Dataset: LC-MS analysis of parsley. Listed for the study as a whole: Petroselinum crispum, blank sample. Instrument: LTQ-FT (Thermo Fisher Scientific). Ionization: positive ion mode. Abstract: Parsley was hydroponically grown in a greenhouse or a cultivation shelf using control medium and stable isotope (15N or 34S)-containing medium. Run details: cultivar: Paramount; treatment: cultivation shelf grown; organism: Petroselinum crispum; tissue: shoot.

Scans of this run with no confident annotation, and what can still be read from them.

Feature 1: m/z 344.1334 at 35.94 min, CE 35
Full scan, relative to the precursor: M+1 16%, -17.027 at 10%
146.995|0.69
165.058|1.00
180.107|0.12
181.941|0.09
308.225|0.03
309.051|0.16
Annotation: Composition C15H22NO8+; not identified further. This scan alone may not settle the call.

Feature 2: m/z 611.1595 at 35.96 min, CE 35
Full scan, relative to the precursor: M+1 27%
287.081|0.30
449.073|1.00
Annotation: Best ion formula, uncertain: C27H31O16+. This scan alone may not settle the call. Estimated probability 0.75.
Fragment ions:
- m/z 449.073 C20H17O12+ (loss of C7H14O4)

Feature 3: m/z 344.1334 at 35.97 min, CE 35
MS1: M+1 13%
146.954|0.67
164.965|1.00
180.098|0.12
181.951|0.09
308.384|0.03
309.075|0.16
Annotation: Composition C15H22NO8+; not identified further. This scan alone may not settle the call. Some main peaks are unassigned, so the spectrum may be mixed.

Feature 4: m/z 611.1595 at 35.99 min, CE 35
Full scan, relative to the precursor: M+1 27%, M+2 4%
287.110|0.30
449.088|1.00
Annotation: Composition C27H31O16+; not identified further. This scan alone may not settle the call. Estimated probability 0.95.
Fragment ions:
- m/z 449.088 C24H17O9+ (loss of C3H14O7)

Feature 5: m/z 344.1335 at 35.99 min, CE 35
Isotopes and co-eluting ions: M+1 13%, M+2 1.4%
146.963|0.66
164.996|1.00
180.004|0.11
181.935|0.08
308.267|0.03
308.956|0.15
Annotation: Composition C15H22NO8+; not identified further. This scan alone may not settle the call. Some main peaks are unassigned, so the spectrum may be mixed.

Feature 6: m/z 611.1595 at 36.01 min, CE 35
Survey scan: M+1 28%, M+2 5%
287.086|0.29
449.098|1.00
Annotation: Composition C27H31O16+; not identified further. This scan alone may not settle the call. Some main peaks are unassigned, so the spectrum may be mixed.

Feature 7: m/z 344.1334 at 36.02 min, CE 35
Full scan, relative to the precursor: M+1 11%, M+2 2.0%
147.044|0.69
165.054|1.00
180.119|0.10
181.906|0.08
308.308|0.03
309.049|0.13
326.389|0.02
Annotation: [M+NH4]+ of C15H18O8; a weak lead is O=C(O)C=Cc1ccccc1OC1OC(CO)C(O)C(O)C1O or something close to it. Estimated probability 0.52.
Fragment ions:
- m/z 147.044 C9H7O2+ (loss of C6H15NO6)
- m/z 165.054 C9H9O3+ (loss of C6H13NO5)
Chance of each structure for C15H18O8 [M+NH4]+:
- O=C(O)C=Cc1ccc(OC2OC(CO)C(O)C(O)C2O)cc1 0.26
- Coumaroyl Hexoside, O=C(C=Cc1ccc(O)cc1)OC1OC(CO)C(O)C(O)C1O 0.07
- O=C(O)C=Cc1ccccc1OC1OC(CO)C(O)C(O)C1O 0.03
- C=C(C(=O)O)c1ccc(OC2OC(CO)C(O)C(O)C2O)cc1 0.03
- other 0.61

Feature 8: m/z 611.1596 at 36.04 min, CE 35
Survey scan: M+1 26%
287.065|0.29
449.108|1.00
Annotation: Best ion formula, uncertain: C27H31O16+. Estimated probability 0.76.
Fragment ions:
- m/z 449.108 C21H21O11+ (loss of C6H10O5)

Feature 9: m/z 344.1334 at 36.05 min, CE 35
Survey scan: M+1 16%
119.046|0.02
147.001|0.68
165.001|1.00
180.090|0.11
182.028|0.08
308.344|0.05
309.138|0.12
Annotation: Composition C15H22NO8+; not identified further. This scan alone may not settle the call. Some main peaks are unassigned, so the spectrum may be mixed.

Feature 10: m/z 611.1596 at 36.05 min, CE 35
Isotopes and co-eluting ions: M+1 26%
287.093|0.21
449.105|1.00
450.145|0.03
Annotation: Composition C27H31O16+; not identified further. This scan alone may not settle the call.

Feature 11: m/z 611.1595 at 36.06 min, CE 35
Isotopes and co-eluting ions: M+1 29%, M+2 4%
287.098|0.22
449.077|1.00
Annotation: Composition C27H31O16+; not identified further. This scan alone may not settle the call. Some main peaks are unassigned, so the spectrum may be mixed.

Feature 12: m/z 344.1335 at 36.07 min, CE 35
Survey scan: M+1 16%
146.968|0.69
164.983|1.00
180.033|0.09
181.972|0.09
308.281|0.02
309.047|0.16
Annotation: Composition C15H22NO8+; not identified further. This scan alone may not settle the call. Some main peaks are unassigned, so the spectrum may be mixed.

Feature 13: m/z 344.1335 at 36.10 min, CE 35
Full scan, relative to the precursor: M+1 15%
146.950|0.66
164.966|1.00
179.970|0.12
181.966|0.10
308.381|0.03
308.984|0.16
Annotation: C15H22NO8+; most likely C15H18O8 as [M+NH4]+. No structure assigned. This scan alone may not settle the call. Estimated probability 0.77.
Fragment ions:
- m/z 164.966 C3HO8+ (loss of C12H21N)
Chance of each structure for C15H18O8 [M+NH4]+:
- O=C(O)C=Cc1ccc(OC2OC(CO)C(O)C(O)C2O)cc1 0.24
- Coumaroyl Hexoside, O=C(C=Cc1ccc(O)cc1)OC1OC(CO)C(O)C(O)C1O 0.07
- O=C(O)C=Cc1ccccc1OC1OC(CO)C(O)C(O)C1O 0.03
- C=C(C(=O)O)c1ccc(OC2OC(CO)C(O)C(O)C2O)cc1 0.03
- other 0.63

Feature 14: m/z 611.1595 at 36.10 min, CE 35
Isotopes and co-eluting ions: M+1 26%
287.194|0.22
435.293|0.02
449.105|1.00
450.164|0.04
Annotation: Composition C27H31O16+; not identified further. This scan alone may not settle the call.

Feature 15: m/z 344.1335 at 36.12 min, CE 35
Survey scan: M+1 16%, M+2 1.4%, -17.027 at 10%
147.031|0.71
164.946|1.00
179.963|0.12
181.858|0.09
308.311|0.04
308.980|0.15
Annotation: Composition C15H22NO8+; not identified further. This scan alone may not settle the call. Some main peaks are unassigned, so the spectrum may be mixed.

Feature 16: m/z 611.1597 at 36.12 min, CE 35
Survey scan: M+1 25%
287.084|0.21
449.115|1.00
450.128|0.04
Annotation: Composition C27H31O16+; not identified further. This scan alone may not settle the call.

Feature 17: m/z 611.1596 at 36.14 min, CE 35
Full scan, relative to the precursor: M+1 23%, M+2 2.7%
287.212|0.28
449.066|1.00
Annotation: Best ion formula, uncertain: C27H31O16+. This scan alone may not settle the call. Some main peaks are unassigned, so the spectrum may be mixed.

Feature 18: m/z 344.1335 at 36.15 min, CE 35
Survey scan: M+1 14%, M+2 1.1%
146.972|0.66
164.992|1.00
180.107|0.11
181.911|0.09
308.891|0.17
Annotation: Composition C15H22NO8+; not identified further. This scan alone may not settle the call. Some main peaks are unassigned, so the spectrum may be mixed.

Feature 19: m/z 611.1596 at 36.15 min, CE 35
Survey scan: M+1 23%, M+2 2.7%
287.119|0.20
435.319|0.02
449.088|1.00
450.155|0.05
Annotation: Composition C27H31O16+; not identified further. This scan alone may not settle the call. Estimated probability 0.95.
Fragment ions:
- m/z 449.088 C24H17O9+ (loss of C3H14O7)

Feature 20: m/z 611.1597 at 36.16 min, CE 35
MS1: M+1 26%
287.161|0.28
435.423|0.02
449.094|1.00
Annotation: Composition C27H31O16+; not identified further. This scan alone may not settle the call. Estimated probability 0.95.
Fragment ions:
- m/z 449.094 C17H21O14+ (loss of C10H10O2)

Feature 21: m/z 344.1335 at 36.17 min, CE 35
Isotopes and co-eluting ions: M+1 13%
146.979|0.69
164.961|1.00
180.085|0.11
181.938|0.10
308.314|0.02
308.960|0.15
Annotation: Composition C15H22NO8+; not identified further. This scan alone may not settle the call. Some main peaks are unassigned, so the spectrum may be mixed.

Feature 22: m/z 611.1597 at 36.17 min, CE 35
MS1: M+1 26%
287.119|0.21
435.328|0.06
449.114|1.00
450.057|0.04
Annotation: Best ion formula, uncertain: C27H31O16+.

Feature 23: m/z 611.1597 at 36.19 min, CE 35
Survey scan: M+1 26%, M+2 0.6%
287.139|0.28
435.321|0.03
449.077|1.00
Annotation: Best ion formula, uncertain: C27H31O16+. This scan alone may not settle the call. Some main peaks are unassigned, so the spectrum may be mixed.

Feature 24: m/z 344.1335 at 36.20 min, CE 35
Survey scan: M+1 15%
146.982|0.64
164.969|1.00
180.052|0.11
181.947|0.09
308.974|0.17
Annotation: Composition C15H22NO8+; not identified further. This scan alone may not settle the call. Some main peaks are unassigned, so the spectrum may be mixed.

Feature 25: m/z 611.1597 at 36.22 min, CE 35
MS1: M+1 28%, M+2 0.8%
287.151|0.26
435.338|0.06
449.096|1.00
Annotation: Composition C27H31O16+; not identified further. This scan alone may not settle the call.

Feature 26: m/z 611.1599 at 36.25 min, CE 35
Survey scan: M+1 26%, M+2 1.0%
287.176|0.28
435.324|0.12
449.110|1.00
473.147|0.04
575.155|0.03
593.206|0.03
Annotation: Composition C27H31O16+; not identified further. This scan alone may not settle the call.

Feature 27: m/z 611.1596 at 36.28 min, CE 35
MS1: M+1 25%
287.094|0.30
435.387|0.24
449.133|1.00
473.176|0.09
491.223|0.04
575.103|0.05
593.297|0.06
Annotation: Best ion formula, uncertain: C27H31O16+. This scan alone may not settle the call.

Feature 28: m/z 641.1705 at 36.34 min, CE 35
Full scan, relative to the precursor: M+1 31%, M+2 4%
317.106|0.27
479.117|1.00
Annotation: Best ion formula, uncertain: C28H33O17+. Estimated probability 0.69.
Fragment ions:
- m/z 479.117 C22H23O12+ (loss of C6H10O5)
Chance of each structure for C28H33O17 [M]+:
- Petunidin 3,5-O-diglucoside, COc1cc(-c2[o+]c3cc(O)cc(OC4OC(CO)C(O)C(O)C4O)c3cc2OC2OC(CO)C(O)C(O)C2O)cc(O)c1O 0.15
- other 0.85

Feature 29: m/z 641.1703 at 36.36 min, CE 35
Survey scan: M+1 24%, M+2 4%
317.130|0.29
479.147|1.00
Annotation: Best ion formula, uncertain: C28H33O17+. This scan alone may not settle the call. Some main peaks are unassigned, so the spectrum may be mixed.
